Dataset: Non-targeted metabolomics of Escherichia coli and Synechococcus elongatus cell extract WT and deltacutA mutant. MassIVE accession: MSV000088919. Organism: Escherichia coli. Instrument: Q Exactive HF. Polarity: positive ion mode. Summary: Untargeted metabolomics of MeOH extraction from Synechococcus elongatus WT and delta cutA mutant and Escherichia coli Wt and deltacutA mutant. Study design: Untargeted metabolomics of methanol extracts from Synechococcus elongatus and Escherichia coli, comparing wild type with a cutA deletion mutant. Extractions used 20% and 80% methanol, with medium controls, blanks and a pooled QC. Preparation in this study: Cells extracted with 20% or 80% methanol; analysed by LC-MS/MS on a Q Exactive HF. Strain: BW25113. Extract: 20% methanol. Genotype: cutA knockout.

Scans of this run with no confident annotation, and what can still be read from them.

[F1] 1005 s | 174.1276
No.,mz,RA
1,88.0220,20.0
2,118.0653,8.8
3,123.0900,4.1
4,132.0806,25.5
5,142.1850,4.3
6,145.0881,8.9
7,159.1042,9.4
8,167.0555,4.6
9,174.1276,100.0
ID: Likely 2,2,4-Trimethyl-1,2-dihydroquinoline, CC1=CC(C)(C)Nc2ccccc21 (C12H15N, [M+H]+).
Ranked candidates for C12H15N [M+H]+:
- 2,2,4-Trimethyl-1,2-dihydroquinoline, CC1=CC(C)(C)Nc2ccccc21 (83%)
- none of these (17%)
Peak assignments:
- 174.1276 C12H16N+ precursor
- 159.1042 C11H13N+•
- 145.0881 C10H11N+•
- 132.0806 C9H10N+
- 118.0653 C8H8N+

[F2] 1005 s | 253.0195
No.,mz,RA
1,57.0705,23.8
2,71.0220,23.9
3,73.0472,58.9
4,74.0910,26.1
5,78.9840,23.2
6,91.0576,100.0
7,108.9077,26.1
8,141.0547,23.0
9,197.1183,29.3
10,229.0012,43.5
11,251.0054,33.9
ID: Probably not a sample metabolite as such: iron adduct ion, FeC7H17O4S+. This scan alone may not settle the call.

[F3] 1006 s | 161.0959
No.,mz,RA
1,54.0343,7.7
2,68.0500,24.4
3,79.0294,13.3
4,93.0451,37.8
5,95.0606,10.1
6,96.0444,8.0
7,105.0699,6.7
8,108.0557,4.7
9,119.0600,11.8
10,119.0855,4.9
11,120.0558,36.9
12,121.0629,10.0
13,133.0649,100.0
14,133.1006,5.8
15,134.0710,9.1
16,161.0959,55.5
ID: Tentative composition C11H13O+.

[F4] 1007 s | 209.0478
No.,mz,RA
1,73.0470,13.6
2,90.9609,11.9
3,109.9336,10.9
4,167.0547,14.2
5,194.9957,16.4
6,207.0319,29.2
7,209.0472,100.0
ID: Likely siloxane background ion.

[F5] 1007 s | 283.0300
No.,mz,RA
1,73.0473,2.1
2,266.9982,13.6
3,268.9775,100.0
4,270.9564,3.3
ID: Likely inorganic or metal-containing ion.

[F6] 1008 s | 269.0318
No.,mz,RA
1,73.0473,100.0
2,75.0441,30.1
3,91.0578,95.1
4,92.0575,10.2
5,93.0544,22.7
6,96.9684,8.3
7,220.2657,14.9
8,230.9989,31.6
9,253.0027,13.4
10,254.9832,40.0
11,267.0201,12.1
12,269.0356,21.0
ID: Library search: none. Formula: undetermined. Low-mass fragments fit 93.0544 C3H9O3+, 75.0441 C3H7O2+.

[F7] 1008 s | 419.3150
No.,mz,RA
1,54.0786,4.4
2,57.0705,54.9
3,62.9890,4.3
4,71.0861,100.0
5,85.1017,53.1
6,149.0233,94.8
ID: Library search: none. Formula: undetermined. Low-mass fragments fit 85.1017 C6H13+, 71.0861 C5H11+.

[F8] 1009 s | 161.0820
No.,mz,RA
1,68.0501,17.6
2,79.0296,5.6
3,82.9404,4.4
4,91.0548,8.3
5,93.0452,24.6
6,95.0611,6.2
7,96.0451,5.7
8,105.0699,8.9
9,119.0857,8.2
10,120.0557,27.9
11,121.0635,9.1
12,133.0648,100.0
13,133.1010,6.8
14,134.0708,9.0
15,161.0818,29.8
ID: Composition C8H9N4+; not identified further.
